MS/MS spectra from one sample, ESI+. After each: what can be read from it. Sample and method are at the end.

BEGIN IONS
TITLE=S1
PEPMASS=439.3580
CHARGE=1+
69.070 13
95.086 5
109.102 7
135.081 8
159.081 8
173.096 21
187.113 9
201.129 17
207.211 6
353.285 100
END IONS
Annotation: Tentative composition C30H47O2+. (p = 0.76). RT = 9.2 min.
Peak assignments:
69.070 C5H9+
95.086 C7H11+
109.102 C8H13+
135.081 C9H11O+
159.081 C11H11O+
173.096 C12H13O+
187.113 C13H15O+
201.129 C14H17O+
207.211 C15H27+
353.285 C25H37O+ (loss of C5H10O)

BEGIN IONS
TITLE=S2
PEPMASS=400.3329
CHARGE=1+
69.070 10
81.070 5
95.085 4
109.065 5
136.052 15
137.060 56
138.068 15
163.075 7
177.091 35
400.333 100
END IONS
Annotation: Ranked ion formulas (unconfirmed): C25H42N3O+ (score 0.27, explains 94%). By mass alone: 69.070 C5H9+. RT = 9.0 min

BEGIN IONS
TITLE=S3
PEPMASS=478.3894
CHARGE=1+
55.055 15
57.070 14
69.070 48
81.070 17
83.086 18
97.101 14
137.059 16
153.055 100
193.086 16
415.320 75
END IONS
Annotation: By mass alone: 97.101 C7H13+, 83.086 C6H11+, 69.070 C5H9+, 57.070 C4H9+, 55.055 C4H7+. RT = 9.0 min

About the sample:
Organism: Mus musculus
Acquired on: Q Exactive
Study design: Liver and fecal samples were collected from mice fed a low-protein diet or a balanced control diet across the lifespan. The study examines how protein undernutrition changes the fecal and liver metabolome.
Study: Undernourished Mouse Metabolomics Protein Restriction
